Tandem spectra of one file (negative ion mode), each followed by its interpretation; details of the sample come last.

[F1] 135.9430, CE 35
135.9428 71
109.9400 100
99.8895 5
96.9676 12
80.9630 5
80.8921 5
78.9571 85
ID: Reads as inorganic or metal-containing ion. Elutes at 14.3 min.

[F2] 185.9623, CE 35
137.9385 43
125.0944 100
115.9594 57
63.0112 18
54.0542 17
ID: Reads as inorganic or metal-containing ion. This scan alone may not settle the call. Elutes at 14.1 min.

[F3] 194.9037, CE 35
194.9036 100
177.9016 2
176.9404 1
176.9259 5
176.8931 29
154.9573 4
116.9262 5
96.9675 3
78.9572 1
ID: Reads as inorganic or metal-containing ion. Elutes at 14.3 min.

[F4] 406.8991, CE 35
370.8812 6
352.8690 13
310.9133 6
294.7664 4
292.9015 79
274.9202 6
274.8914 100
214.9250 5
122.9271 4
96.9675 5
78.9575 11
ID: Reads as inorganic or metal-containing ion. Elutes at 14.2 min.

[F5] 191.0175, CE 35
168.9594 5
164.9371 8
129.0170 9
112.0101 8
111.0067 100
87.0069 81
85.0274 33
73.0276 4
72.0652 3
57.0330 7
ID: Tentative composition C6H7O7-. The call may need more than this one scan. Some main peaks are unassigned, so the spectrum may be mixed. Elutes at 14.5 min.

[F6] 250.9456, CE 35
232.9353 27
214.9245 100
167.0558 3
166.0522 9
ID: Reads as inorganic or metal-containing ion. Elutes at 14.4 min.

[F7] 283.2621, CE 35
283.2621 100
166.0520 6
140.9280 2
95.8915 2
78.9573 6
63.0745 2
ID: Tentative composition C18H35O2-. Elutes at 14.4 min.

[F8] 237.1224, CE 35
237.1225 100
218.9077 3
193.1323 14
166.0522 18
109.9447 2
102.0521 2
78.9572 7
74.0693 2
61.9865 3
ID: Tentative composition C12H17N2O3-. This scan alone may not settle the call. Elutes at 14.3 min.

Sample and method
Species: Mus musculus
MS platform: Thermo Q Exactive Orbitrap
Material: fetal brain
Health: normal pregnancy (euglycemic)
Genotype: wild type dam
Time: embryonic day 15
Treatment: 13C-glucose infusion of dam for 3 hours
Study: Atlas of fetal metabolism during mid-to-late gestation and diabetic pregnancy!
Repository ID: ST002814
